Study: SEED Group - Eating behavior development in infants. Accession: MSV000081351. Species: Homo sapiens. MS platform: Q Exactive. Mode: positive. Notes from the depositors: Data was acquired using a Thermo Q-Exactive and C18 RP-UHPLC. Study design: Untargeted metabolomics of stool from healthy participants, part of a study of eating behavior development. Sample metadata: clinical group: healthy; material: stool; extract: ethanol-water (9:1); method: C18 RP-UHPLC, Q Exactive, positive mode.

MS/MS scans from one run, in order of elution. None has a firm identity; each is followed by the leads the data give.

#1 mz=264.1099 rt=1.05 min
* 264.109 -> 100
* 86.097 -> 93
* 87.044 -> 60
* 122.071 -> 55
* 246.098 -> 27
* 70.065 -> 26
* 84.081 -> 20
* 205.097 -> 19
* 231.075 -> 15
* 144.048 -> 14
Formula candidates: C11H14N5O3+, score 0.61. If right, neutral C11H13N5O3, [M+H]+. If C11H14N5O3+: fragment formulas: 246.098 C11H12N5O2+, 122.071 C6H8N3+, 87.044 C4H7O2+, 84.081 C5H10N+, 70.065 C4H8N+. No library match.

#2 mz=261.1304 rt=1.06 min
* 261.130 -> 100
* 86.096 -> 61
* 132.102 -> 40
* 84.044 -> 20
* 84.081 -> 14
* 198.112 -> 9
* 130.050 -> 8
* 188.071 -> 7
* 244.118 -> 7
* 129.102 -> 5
Small ions: 132.102 C6H14NO2+, 129.102 C6H13N2O+, 86.096 C5H12N+, 84.081 C5H10N+, 84.044 C4H6NO+. Commonly read as 86.096 (leucine or isoleucine immonium), 84.081 (lysine or pipecolate immonium), 84.044 (glutamate or glutamine fragment), though other structures fit. Formula candidates: C8H17N6O4+, score 0.15. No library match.

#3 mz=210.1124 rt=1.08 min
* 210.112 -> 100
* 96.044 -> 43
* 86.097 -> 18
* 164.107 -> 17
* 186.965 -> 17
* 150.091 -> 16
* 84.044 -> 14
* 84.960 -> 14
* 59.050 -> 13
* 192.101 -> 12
C11H16NO3+; most likely C11H15NO3 as [M+H]+. No structure assigned. Confidence 0.80.
Peak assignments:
59.050: C3H7O+
84.044: C4H6NO+
86.097: C5H12N+
96.044: C5H6NO+
150.091: C9H12NO+
164.107: C10H14NO+
192.101: C11H14NO2+
210.112: precursor

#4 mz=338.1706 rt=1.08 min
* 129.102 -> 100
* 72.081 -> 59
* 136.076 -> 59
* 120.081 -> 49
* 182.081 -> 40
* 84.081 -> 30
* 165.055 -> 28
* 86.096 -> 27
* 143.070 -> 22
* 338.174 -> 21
C16H24N3O5+; most likely C16H23N3O5 as [M+H]+. No structure assigned. Confidence 0.79.
Candidates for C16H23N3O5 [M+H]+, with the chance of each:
0.19 Gly-Val-Tyr, CC(C)C(NC(=O)CN)C(=O)NC(Cc1ccc(O)cc1)C(=O)O
0.10 Val-Gly-Tyr, CC(C)C(N)C(=O)NCC(=O)NC(Cc1ccc(O)cc1)C(=O)O
0.71 something else
Peak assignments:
72.081: C4H10N+
84.081: C5H10N+
86.096: C5H12N+
120.081: C8H10N+
129.102: C6H13N2O+
136.076: C8H10NO+
143.070: C7H11O3+
165.055: C9H9O3+
182.081: C9H12NO3+
338.174: precursor

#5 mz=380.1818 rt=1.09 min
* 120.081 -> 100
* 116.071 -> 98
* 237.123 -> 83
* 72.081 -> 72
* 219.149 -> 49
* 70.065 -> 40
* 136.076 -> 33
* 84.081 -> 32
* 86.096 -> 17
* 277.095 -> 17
Tentatively Thr-Tyr-Pro, CC(O)C(N)C(=O)NC(Cc1ccc(O)cc1)C(=O)N1CCCC1C(=O)O or a related isomer (C18H25N3O6, [M+H]+). Likely class: Carboxylic acids and derivatives. Confidence 0.50.
Candidates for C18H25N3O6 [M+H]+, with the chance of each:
0.18 Thr-Tyr-Pro, CC(O)C(N)C(=O)NC(Cc1ccc(O)cc1)C(=O)N1CCCC1C(=O)O
0.07 Tyr-Thr-Pro, CC(O)C(NC(=O)C(N)Cc1ccc(O)cc1)C(=O)N1CCCC1C(=O)O
0.75 something else
Peak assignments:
70.065: C4H8N+
72.081: C4H10N+
84.081: C5H10N+
86.096: C5H12N+
116.071: C5H10NO2+
120.081: C8H10N+
136.076: C8H10NO+
219.149: C13H19N2O+
237.123: C12H17N2O3+
277.095: C14H15NO5+•

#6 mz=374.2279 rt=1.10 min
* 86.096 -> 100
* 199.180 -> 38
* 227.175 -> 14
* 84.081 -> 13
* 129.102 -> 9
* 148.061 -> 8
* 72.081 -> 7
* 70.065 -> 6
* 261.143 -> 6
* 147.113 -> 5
Tentatively Ile-Ile-Glu, CCC(C)C(N)C(=O)NC(C(=O)NC(CCC(=O)O)C(=O)O)C(C)CC or a related isomer (C17H31N3O6, [M+H]+). Confidence 0.51.
Candidates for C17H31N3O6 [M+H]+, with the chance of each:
0.16 Ile-Ile-Glu, CCC(C)C(N)C(=O)NC(C(=O)NC(CCC(=O)O)C(=O)O)C(C)CC
0.10 Leu-Leu-Glu, CC(C)CC(N)C(=O)NC(CC(C)C)C(=O)NC(CCC(=O)O)C(=O)O
0.07 Ile-Leu-Glu, CCC(C)C(N)C(=O)NC(CC(C)C)C(=O)NC(CCC(=O)O)C(=O)O
0.05 Leu-Ile-Glu, CCC(C)C(NC(=O)C(N)CC(C)C)C(=O)NC(CCC(=O)O)C(=O)O
0.62 something else
Peak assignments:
70.065: C4H8N+
72.081: C4H10N+
84.081: C5H10N+
86.096: C5H12N+
129.102: C6H13N2O+
147.113: C6H15N2O2+
148.061: C5H10NO4+
199.180: C11H23N2O+
227.175: C12H23N2O2+
261.143: C11H21N2O5+

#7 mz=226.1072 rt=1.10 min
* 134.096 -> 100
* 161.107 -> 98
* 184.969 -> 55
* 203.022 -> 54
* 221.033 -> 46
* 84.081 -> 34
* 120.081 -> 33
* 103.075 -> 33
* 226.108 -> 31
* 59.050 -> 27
Best ion formula, uncertain: C11H16NO4+.

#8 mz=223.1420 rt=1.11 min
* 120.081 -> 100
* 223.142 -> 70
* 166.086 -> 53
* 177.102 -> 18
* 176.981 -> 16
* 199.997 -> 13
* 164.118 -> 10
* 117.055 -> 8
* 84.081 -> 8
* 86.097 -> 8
Best ion formula, uncertain: C10H20N2NaO2+. Another ion of the same compound would help confirm this.

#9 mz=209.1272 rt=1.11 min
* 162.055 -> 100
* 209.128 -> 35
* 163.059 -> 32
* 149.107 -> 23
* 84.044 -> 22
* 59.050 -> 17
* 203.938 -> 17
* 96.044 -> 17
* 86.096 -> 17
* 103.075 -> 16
Best ion formula, uncertain: C11H17N2O2+. Some main peaks are unassigned, so the spectrum may be mixed.

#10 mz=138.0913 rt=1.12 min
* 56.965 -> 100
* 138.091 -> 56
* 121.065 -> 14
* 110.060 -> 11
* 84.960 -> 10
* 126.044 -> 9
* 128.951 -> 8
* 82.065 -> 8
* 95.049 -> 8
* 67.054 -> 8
C8H12NO+; most likely C8H11NO as [M+H]+. No structure assigned.

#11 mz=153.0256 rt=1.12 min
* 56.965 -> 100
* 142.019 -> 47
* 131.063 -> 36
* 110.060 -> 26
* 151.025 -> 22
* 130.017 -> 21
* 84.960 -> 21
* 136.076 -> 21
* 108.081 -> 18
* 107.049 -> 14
Small ions: 107.049 C7H7O+. No formula scored well. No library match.

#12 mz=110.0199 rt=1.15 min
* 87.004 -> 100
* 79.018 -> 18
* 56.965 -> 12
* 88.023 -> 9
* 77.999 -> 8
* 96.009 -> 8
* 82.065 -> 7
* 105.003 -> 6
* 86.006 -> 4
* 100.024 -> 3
Reads as magnesium adduct ion (MgC2H4N3O+). This scan alone may not settle the call. Confidence 0.89.

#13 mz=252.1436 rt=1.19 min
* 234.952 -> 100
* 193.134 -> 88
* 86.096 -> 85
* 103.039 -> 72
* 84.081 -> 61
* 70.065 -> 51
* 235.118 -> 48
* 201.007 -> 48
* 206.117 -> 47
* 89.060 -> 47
Best ion formula, uncertain: C10H22NO6+. This scan alone may not settle the call. Confidence 0.87.
Peak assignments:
89.060: C4H9O2+
103.039: C4H7O3+
235.118: C10H19O6+

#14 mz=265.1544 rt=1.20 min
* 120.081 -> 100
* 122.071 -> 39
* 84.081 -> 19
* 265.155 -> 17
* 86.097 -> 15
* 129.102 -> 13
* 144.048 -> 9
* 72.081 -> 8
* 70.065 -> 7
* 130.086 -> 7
Likely Phenylalanylvaline, CC(C)C(NC(=O)C(N)Cc1ccccc1)C(=O)O or a close isomer (C14H20N2O3, [M+H]+). Likely class: Carboxylic acids and derivatives. Confidence 0.85.
Candidates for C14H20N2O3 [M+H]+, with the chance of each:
0.85 Phenylalanylvaline, CC(C)C(NC(=O)C(N)Cc1ccccc1)C(=O)O
0.15 something else
Peak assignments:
70.065: C4H8N+
72.081: C4H10N+
84.081: C5H10N+
86.097: C5H12N+
120.081: C8H10N+
129.102: C6H13N2O+
130.086: C6H12NO2+
265.155: precursor

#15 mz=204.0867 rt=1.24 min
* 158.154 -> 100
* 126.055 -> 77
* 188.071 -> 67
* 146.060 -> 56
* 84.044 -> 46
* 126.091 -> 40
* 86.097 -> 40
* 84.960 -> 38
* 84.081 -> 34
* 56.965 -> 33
Best ion formula, uncertain: C8H14NO5+. Confidence 0.82.
Candidates, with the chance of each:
0.08 N-acetylglucosamine, CC(=O)NC1C(O)OC(CO)C(O)C1O as [M+H-H2O]+
0.05 N-Acetyl-glucopyranosylamine, CC(=O)NC1OC(CO)C(O)C(O)C1O as [M+H-H2O]+
0.04 2-Acetamidoglucal, CC(=O)NC1=COC(CO)C(O)C1O as [M+H]+
0.83 something else
Peak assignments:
84.044: C4H6NO+
84.081: C5H10N+
86.097: C5H12N+
126.055: C6H8NO2+
126.091: C7H12NO+

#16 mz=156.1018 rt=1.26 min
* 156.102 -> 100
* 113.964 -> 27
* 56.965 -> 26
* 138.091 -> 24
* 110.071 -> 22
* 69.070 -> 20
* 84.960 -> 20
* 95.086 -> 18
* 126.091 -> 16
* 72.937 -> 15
Composition C8H14NO2+; not identified further. Confidence 0.97.
Peak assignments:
69.070: C5H9+
95.086: C7H11+
126.091: C7H12NO+
138.091: C8H12NO+
156.102: precursor

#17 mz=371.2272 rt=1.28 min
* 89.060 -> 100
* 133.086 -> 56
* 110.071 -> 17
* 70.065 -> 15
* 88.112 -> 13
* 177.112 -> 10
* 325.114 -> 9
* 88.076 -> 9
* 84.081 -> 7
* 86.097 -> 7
Small ions: 110.071 C5H8N3+, 89.060 C4H9O2+, 88.112 C5H14N+, 88.076 C4H10NO+, 86.097 C5H12N+, 84.081 C5H10N+, 70.065 C4H8N+. Commonly read as 110.071 (histidine immonium), 89.060 (polyethylene glycol unit), though other structures fit. No formula scored well. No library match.

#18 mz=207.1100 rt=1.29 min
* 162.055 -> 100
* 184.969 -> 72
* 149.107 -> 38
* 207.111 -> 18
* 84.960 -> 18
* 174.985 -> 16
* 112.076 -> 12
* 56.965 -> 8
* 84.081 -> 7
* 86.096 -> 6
Best ion formula, uncertain: C9H16N2NaO2+. Another ion of the same compound would help confirm this. Some main peaks are unassigned, so the spectrum may be mixed.

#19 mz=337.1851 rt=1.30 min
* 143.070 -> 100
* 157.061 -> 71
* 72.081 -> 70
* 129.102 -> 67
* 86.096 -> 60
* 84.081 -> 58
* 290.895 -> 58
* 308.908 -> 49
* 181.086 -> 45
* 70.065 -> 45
Small ions: 157.061 C6H9N2O3+, 143.070 C7H11O3+, 129.102 C6H13N2O+, 86.096 C5H12N+, 84.081 C5H10N+, 72.081 C4H10N+, 70.065 C4H8N+. Commonly read as 86.096 (leucine or isoleucine immonium), 84.081 (lysine or pipecolate immonium), 70.065 (proline immonium), though other structures fit. No formula scored well. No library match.

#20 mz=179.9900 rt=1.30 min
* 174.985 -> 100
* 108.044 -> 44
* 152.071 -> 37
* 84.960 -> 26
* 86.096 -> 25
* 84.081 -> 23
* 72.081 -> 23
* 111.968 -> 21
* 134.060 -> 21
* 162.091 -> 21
No formula scored well. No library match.

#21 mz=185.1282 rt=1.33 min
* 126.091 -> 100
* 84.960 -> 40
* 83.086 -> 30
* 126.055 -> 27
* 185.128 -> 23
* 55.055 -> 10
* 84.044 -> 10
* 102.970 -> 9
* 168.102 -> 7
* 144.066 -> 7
Best ion formula, uncertain: C9H17N2O2+. Another ion of the same compound would help confirm this. Confidence 0.80.
Peak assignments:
55.055: C4H7+
83.086: C6H11+
84.044: C4H6NO+
126.055: C6H8NO2+
126.091: C7H12NO+
168.102: C9H14NO2+
185.128: precursor

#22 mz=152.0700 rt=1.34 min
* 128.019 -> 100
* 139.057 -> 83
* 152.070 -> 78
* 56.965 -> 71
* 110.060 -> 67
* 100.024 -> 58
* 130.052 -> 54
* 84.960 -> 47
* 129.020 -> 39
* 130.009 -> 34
C8H10NO2+; most likely C8H9NO2 as [M+H]+. No structure assigned. Some main peaks are unassigned, so the spectrum may be mixed.

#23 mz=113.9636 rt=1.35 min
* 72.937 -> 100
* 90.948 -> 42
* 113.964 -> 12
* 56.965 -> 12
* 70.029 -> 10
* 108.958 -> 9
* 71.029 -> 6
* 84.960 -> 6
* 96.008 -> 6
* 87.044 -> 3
Reads as iron adduct ion (FeC2H4NO+). Confidence 0.97.

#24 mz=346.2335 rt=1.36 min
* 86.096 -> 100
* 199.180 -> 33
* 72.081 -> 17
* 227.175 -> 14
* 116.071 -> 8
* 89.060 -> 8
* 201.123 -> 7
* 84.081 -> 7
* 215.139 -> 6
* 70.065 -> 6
Tentatively Leu-Leu-Thr, CC(C)CC(N)C(=O)NC(CC(C)C)C(=O)NC(C(=O)O)C(C)O or a related isomer (C16H31N3O5, [M+H]+). Likely class: Polypeptides. Confidence 0.50.
Peak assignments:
70.065: C4H8N+
72.081: C4H10N+
84.081: C5H10N+
86.096: C5H12N+
89.060: C4H9O2+
116.071: C5H10NO2+
199.180: C11H23N2O+
201.123: C9H17N2O3+
215.139: C10H19N2O3+
227.175: C12H23N2O2+

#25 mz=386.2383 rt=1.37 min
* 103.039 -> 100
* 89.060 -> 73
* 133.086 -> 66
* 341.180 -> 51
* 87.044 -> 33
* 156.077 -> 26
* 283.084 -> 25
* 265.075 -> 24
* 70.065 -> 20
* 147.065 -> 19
C16H36NO9+; most likely C16H32O9 as [M+NH4]+. No structure assigned. Confidence 0.84.
Peak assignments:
87.044: C4H7O2+
89.060: C4H9O2+
103.039: C4H7O3+
147.065: C6H11O4+
341.180: C14H29O9+

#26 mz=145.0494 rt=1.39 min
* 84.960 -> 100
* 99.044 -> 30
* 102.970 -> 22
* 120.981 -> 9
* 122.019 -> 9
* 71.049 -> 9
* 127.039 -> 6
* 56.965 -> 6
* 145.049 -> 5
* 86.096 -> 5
Best ion formula, uncertain: C6H9O4+. Some main peaks are unassigned, so the spectrum may be mixed.

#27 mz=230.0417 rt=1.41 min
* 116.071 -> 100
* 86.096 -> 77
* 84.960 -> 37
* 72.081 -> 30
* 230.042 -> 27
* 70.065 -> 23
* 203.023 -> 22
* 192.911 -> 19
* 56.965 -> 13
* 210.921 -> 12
Composition C10H9NNaO4+; not identified further. Another ion of the same compound would help confirm this. Some main peaks are unassigned, so the spectrum may be mixed.

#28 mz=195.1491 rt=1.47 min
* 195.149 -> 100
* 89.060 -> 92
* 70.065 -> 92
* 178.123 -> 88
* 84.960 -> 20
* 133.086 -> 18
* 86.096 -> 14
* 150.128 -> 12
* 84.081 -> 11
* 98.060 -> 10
Best ion formula, uncertain: C11H19N2O+. Confidence 0.76.
Peak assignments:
70.065: C4H8N+
84.081: C5H10N+
86.096: C5H12N+
98.060: C5H8NO+
150.128: C10H16N+
178.123: C11H16NO+
195.149: precursor

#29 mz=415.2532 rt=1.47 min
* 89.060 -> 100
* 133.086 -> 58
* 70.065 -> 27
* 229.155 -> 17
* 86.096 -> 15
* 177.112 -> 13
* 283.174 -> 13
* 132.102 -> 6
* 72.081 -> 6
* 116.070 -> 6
Small ions: 132.102 C6H14NO2+, 116.070 C5H10NO2+, 89.060 C4H9O2+, 86.096 C5H12N+, 72.081 C4H10N+, 70.065 C4H8N+. Commonly read as 89.060 (polyethylene glycol unit), 86.096 (leucine or isoleucine immonium), 70.065 (proline immonium), though other structures fit. No formula scored well. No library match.

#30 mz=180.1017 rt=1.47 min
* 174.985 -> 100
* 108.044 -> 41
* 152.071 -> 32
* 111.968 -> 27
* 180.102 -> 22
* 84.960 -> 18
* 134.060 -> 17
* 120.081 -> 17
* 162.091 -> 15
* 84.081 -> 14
C10H14NO2+; most likely C10H13NO2 as [M+H]+. No structure assigned.
